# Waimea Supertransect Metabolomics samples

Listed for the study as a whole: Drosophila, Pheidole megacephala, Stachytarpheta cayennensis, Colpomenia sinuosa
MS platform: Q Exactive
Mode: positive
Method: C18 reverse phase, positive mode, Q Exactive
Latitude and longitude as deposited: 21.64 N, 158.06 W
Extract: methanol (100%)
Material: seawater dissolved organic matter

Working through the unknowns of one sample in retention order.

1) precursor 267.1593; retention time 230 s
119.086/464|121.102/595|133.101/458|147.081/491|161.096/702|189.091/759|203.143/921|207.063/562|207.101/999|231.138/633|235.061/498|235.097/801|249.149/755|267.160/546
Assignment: Likely formula C15H22O4 ([M+H]+, ion C15H23O4+). Confidence 0.81.
Fragment ions: m/z 119.086 C9H11+; m/z 121.102 C9H13+; m/z 133.101 C10H13+; m/z 147.081 C10H11O+; m/z 161.096 C11H13O+; m/z 189.091 C12H13O2+ loss of C3H10O2; m/z 203.143 C14H19O+ loss of CH2O2 + H2O; m/z 231.138 C15H19O2+ loss of 2 H2O; m/z 249.149 C15H21O3+ loss of H2O; m/z 267.160 precursor
Chance of each structure for C15H22O4 [M+H]+: CC1=COC2OC3(C)CCC4C(C)CCC1C24OO3, p=10%; something else, p=90%

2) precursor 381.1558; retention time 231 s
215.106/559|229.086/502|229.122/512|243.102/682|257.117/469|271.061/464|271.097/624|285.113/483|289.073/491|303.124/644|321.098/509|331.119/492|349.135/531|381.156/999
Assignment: Likely formula C19H24O8 ([M+H]+, ion C19H25O8+). Confidence 0.87.
Fragment ions: m/z 229.086 C14H13O3+; m/z 229.122 C15H17O2+; m/z 243.102 C15H15O3+; m/z 257.117 C16H17O3+; m/z 271.097 C16H15O4+; m/z 285.113 C17H17O4+ loss of C2H8O4; m/z 303.124 C17H19O5+ loss of C2H6O3; m/z 321.098 C16H17O7+ loss of C3H8O; m/z 331.119 C18H19O6+ loss of CH6O2; m/z 381.156 precursor

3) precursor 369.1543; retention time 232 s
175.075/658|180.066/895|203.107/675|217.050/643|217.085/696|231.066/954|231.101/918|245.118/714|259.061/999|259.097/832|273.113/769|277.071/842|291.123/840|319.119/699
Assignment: Likely formula C18H24O8 ([M+H]+, ion C18H25O8+). Confidence 0.71.
Fragment ions: m/z 175.075 C11H11O2+; m/z 203.107 C13H15O2+; m/z 245.118 C15H17O3+; m/z 259.097 C15H15O4+; m/z 273.113 C16H17O4+ loss of C2H8O4; m/z 291.123 C16H19O5+ loss of C2H6O3; m/z 319.119 C17H19O6+ loss of CH6O2

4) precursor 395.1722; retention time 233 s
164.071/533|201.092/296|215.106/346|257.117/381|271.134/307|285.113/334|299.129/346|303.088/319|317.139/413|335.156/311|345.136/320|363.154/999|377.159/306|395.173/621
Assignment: Best ion formula, uncertain: C20H27O8+. Confidence 0.74.
Fragment ions: m/z 201.092 C13H13O2+; m/z 271.134 C17H19O3+; m/z 285.113 C17H17O4+; m/z 299.129 C18H19O4+ loss of C2H8O4; m/z 317.139 C18H21O5+ loss of C2H6O3; m/z 345.136 C19H21O6+ loss of CH6O2; m/z 395.173 precursor

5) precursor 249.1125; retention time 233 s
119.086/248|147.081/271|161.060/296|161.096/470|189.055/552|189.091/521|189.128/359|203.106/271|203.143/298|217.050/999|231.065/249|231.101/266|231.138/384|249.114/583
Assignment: The ion is C14H17O4+. Confidence 0.99.
Fragment ions: m/z 119.086 C9H11+; m/z 147.081 C10H11O+; m/z 161.060 C10H9O2+ loss of C4H8O2; m/z 161.096 C11H13O+ loss of C3H4O3; m/z 189.055 C11H9O3+ loss of C3H8O; m/z 189.091 C12H13O2+ loss of C2H4O2; m/z 231.101 C14H15O3+ loss of H2O; m/z 249.114 precursor

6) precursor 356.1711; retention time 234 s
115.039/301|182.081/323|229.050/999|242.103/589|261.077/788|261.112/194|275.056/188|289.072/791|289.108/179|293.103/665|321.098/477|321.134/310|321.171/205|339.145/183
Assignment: Best ion formula, uncertain: C17H26NO7+. This ion alone may not settle the call. Confidence 0.85.
Fragment ions: m/z 115.039 C5H7O3+; m/z 182.081 C9H12NO3+; m/z 242.103 C11H16NO5+; m/z 261.077 C14H13O5+ loss of C3H13NO2; m/z 261.112 C15H17O4+ loss of C2H9NO3; m/z 289.108 C16H17O5+ loss of CH9NO2; m/z 293.103 C15H17O6+ loss of C2H9NO; m/z 321.134 C17H21O6+ loss of H2O + NH3; m/z 339.145 C17H23O7+ loss of NH3

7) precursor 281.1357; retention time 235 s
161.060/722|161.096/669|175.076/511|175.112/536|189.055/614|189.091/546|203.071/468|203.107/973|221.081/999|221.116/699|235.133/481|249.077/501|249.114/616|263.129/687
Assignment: Best ion formula, uncertain: C15H21O5+. Confidence 0.80.
Fragment ions: m/z 161.060 C10H9O2+; m/z 161.096 C11H13O+; m/z 175.076 C11H11O2+; m/z 175.112 C12H15O+; m/z 203.071 C12H11O3+ loss of C3H10O2; m/z 203.107 C13H15O2+ loss of C2H6O3; m/z 221.081 C12H13O4+ loss of C3H8O; m/z 235.133 C14H19O3+ loss of CH2O2; m/z 249.114 C14H17O4+ loss of CH4O; m/z 263.129 C15H19O4+ loss of H2O

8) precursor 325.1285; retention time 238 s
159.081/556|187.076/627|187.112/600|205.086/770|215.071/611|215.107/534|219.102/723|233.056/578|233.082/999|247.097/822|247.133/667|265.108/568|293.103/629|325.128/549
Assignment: Best ion formula, uncertain: C16H21O7+. This scan alone may not settle the call. Confidence 0.82.
Fragment ions: m/z 159.081 C11H11O+; m/z 187.076 C12H11O2+; m/z 187.112 C13H15O+; m/z 205.086 C12H13O3+; m/z 215.071 C13H11O3+; m/z 215.107 C14H15O2+; m/z 219.102 C13H15O3+; m/z 233.082 C13H13O4+ loss of C3H8O3; m/z 247.097 C14H15O4+ loss of C2H6O3; m/z 247.133 C15H19O3+ loss of CH2O4; m/z 265.108 C14H17O5+ loss of C2H4O2; m/z 293.103 C15H17O6+ loss of CH4O; m/z 325.128 precursor

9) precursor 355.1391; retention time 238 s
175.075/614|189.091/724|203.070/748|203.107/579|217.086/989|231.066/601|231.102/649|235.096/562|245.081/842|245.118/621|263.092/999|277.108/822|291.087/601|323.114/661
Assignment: Best ion formula, uncertain: C17H23O8+. Confidence 0.67.
Fragment ions: m/z 175.075 C11H11O2+; m/z 189.091 C12H13O2+; m/z 203.070 C12H11O3+; m/z 203.107 C13H15O2+; m/z 217.086 C13H13O3+; m/z 231.102 C14H15O3+; m/z 245.081 C14H13O4+; m/z 245.118 C15H17O3+; m/z 263.092 C14H15O5+ loss of C3H8O3; m/z 277.108 C15H17O5+ loss of C2H6O3; m/z 291.087 C15H15O6+ loss of C2H8O2; m/z 323.114 C16H19O7+ loss of CH4O

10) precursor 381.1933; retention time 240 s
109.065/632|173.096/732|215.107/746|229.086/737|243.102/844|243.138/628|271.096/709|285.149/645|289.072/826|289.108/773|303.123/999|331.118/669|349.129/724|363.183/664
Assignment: Likely formula C20H28O7 ([M+H]+, ion C20H29O7+). This scan alone may not settle the call. Confidence 0.77.
Fragment ions: m/z 109.065 C7H9O+; m/z 173.096 C12H13O+; m/z 215.107 C14H15O2+; m/z 243.138 C16H19O2+; m/z 285.149 C18H21O3+ loss of C2H8O4; m/z 303.123 C17H19O5+ loss of C3H10O2; m/z 363.183 C20H27O6+ loss of H2O

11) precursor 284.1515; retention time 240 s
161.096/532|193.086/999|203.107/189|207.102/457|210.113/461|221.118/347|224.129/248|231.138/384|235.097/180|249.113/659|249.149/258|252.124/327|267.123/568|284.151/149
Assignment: Likely calcium adduct ion: CaC11H27NO3Na+. Confidence 0.59.

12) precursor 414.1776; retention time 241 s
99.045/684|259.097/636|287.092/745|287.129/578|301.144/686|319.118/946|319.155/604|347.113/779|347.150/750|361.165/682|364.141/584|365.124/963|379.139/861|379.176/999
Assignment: Best ion formula, uncertain: C19H28NO9+. This scan alone may not settle the call. Confidence 0.74.
Fragment ions: m/z 99.045 C5H7O2+; m/z 287.092 C16H15O5+; m/z 287.129 C17H19O4+; m/z 301.144 C18H21O4+; m/z 319.118 C17H19O6+ loss of C2H9NO3; m/z 319.155 C18H23O5+ loss of CH5NO4; m/z 347.113 C18H19O7+ loss of CH9NO2; m/z 364.141 C18H22NO7+ loss of CH6O2; m/z 365.124 C18H21O8+ loss of CH7NO; m/z 379.139 C19H23O8+ loss of H2O + NH3

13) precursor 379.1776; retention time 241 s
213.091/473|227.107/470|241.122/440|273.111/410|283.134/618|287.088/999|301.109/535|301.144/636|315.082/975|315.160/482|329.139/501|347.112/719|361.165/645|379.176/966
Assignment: The ion is C20H27O7+. This scan alone may not settle the call. Confidence 0.95.
Fragment ions: m/z 213.091 C14H13O2+; m/z 227.107 C15H15O2+; m/z 241.122 C16H17O2+; m/z 283.134 C18H19O3+ loss of C2H8O4; m/z 301.109 C17H17O5+ loss of C3H10O2; m/z 301.144 C18H21O4+ loss of C2H6O3; m/z 315.160 C19H23O4+ loss of CH2O2 + H2O; m/z 329.139 C19H21O5+ loss of CH6O2; m/z 361.165 C20H25O6+ loss of H2O; m/z 379.176 precursor

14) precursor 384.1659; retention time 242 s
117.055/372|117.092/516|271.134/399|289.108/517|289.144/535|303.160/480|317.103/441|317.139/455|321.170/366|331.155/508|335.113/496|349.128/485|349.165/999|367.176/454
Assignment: Likely formula C18H22O8 ([M+NH4]+, ion C18H26NO8+). Confidence 0.94.
Fragment ions: m/z 117.055 C5H9O3+; m/z 117.092 C6H13O2+; m/z 271.134 C17H19O3+; m/z 289.108 C16H17O5+ loss of C2H9NO3; m/z 289.144 C17H21O4+ loss of CH5NO4; m/z 317.103 C17H17O6+ loss of CH9NO2; m/z 335.113 C17H19O7+ loss of CH7NO; m/z 349.128 C18H21O7+ loss of H2O + NH3

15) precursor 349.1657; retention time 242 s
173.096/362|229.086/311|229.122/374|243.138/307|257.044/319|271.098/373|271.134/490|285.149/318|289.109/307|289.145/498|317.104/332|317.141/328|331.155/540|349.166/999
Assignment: The ion is C19H25O6+. This scan alone may not settle the call. Confidence 0.95.
Fragment ions: m/z 173.096 C12H13O+; m/z 229.086 C14H13O3+; m/z 229.122 C15H17O2+; m/z 271.098 C16H15O4+ loss of C3H10O2; m/z 271.134 C17H19O3+ loss of C2H6O3; m/z 285.149 C18H21O3+ loss of CH2O2 + H2O; m/z 289.109 C16H17O5+ loss of C3H8O; m/z 289.145 C17H21O4+ loss of C2H4O2; m/z 317.141 C18H21O5+ loss of CH4O; m/z 331.155 C19H23O5+ loss of H2O; m/z 349.166 precursor

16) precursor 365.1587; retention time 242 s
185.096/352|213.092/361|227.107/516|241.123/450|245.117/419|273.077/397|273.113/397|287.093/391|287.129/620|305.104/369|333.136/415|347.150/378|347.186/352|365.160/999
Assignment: Likely formula C19H24O7 ([M+H]+, ion C19H25O7+). Confidence 0.75.
Fragment ions: m/z 185.096 C13H13O+; m/z 213.092 C14H13O2+; m/z 227.107 C15H15O2+; m/z 241.123 C16H17O2+; m/z 273.113 C16H17O4+ loss of C3H8O3; m/z 287.093 C16H15O5+ loss of C3H10O2; m/z 287.129 C17H19O4+ loss of C2H6O3; m/z 305.104 C16H17O6+ loss of C3H8O; m/z 333.136 C18H21O6+ loss of CH4O; m/z 347.150 C19H23O6+ loss of H2O; m/z 365.160 precursor

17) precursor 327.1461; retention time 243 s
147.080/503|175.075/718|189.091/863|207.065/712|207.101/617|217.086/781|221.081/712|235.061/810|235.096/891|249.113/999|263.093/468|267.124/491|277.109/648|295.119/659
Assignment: Likely calcium adduct ion: CaC13H28O5Na+. Confidence 0.71.

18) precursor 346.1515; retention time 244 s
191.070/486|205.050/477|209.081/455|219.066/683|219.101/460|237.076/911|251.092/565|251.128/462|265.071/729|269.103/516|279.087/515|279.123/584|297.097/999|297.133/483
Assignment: Likely metal adduct ion. Confidence 0.60.

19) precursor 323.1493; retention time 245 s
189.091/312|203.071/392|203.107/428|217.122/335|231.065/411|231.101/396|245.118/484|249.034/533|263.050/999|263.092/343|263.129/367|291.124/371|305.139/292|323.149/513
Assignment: Likely formula C17H22O6 ([M+H]+, ion C17H23O6+). Confidence 0.73.
Fragment ions: m/z 189.091 C12H13O2+; m/z 203.071 C12H11O3+; m/z 203.107 C13H15O2+; m/z 245.118 C15H17O3+ loss of C2H6O3; m/z 263.092 C14H15O5+ loss of C3H8O; m/z 263.129 C15H19O4+ loss of C2H4O2; m/z 291.124 C16H19O5+ loss of CH4O; m/z 305.139 C17H21O5+ loss of H2O; m/z 323.149 precursor

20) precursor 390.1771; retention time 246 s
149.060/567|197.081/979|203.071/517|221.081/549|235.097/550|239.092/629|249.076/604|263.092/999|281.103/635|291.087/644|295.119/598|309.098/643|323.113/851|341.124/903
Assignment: Likely metal adduct ion. Confidence 0.60.

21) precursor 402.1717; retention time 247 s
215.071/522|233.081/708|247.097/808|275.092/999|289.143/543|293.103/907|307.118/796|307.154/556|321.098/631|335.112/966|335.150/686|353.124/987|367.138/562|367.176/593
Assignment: Likely metal adduct ion. Confidence 0.56.

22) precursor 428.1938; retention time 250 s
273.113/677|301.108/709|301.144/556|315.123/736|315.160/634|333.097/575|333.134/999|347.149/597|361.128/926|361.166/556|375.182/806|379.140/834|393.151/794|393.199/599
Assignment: Likely metal adduct ion. Confidence 0.69.

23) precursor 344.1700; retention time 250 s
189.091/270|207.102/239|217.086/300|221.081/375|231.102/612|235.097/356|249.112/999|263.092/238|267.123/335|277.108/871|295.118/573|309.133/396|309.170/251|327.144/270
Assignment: Likely calcium adduct ion: CaC13H31NO5Na+. Confidence 0.66.

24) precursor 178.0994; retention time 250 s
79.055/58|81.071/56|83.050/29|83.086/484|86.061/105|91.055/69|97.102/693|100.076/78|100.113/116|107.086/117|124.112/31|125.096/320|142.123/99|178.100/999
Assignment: Tentatively 8-chlorooctanamide, NC(=O)CCCCCCCCl (C8H16ClNO, [M+H]+). Class: Fatty Acyls. Confidence 0.64.
Fragment ions: m/z 79.055 C6H7+ loss of C2H10ClNO; m/z 81.071 C6H9+ loss of C2H8ClNO; m/z 83.050 C5H7O+ loss of C3H10ClN; m/z 83.086 C6H11+ loss of C2H6ClNO; m/z 86.061 C4H8NO+ loss of C4H9Cl; m/z 97.102 C7H13+ loss of CH4ClNO; m/z 100.076 C5H10NO+ loss of C3H7Cl; m/z 100.113 C6H14N+ loss of C2H3ClO; m/z 124.112 C8H14N+ loss of H3ClO; m/z 142.123 C8H16NO+ loss of HCl; m/z 178.100 precursor
Chance of each structure for C8H16ClNO [M+H]+: 8-chlorooctanamide, NC(=O)CCCCCCCCl, p=64%; something else, p=36%

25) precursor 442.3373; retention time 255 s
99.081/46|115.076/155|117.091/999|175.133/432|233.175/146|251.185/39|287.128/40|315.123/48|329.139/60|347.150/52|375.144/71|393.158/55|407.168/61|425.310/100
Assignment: Tentatively PPG (7), CC(O)COC(C)COC(C)COC(C)COC(C)COC(C)COC(C)CO (C21H44O8, [M+NH4]+). Confidence 0.64.
Fragment ions: m/z 99.081 C6H11O+; m/z 115.076 C6H11O2+; m/z 117.091 C6H13O2+; m/z 175.133 C9H19O3+; m/z 233.175 C12H25O4+
Chance of each structure for C21H44O8 [M+NH4]+: PPG (7), CC(O)COC(C)COC(C)COC(C)COC(C)COC(C)COC(C)CO, p=64%; CC(O)COCC(C)OCC(C)OCC(C)OCC(C)OCC(C)OCC(C)O, p=4%; something else, p=32%

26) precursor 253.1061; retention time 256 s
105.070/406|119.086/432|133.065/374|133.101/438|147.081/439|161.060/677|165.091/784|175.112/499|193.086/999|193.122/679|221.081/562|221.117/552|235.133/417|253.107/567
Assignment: Mass differences fit CH4O to 221.081, C2H4O2 to 193.086. Formula candidates: C13H17O5+ 0.70. The first would be C13H16O5 as [M+H]+. If C13H17O5+: fragment formulas: 221.081 C12H13O4+, 193.086 C11H13O3+, 175.112 C12H15O+, 165.091 C10H13O2+, 161.060 C10H9O2+, 147.081 C10H11O+, 133.101 C10H13+, 133.065 C9H9O+, 119.086 C9H11+, 105.070 C8H9+. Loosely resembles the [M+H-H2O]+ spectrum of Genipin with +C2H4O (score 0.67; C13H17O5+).

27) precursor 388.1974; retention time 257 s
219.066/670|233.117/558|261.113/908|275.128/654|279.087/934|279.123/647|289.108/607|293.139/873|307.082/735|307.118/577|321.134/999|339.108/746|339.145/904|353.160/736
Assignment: Likely formula C18H26O8 ([M+NH4]+, ion C18H30NO8+). Confidence 0.76.
Fragment ions: m/z 261.113 C15H17O4+; m/z 275.128 C16H19O4+; m/z 279.123 C15H19O5+; m/z 289.108 C16H17O5+ loss of C2H13NO3; m/z 293.139 C16H21O5+ loss of C2H9NO3; m/z 307.118 C16H19O6+ loss of C2H11NO2; m/z 321.134 C17H21O6+ loss of CH9NO2; m/z 339.145 C17H23O7+ loss of CH7NO; m/z 353.160 C18H25O7+ loss of H2O + NH3

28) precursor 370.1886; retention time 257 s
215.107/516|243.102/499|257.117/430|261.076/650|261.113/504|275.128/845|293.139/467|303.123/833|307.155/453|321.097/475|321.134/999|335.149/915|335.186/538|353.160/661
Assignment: Likely metal adduct ion. Confidence 0.62.

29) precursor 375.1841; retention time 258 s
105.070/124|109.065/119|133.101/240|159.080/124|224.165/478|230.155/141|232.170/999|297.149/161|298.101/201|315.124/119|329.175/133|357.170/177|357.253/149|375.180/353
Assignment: Fragments with one fitting formula: 133.101 C10H13+, 105.070 C8H9+.
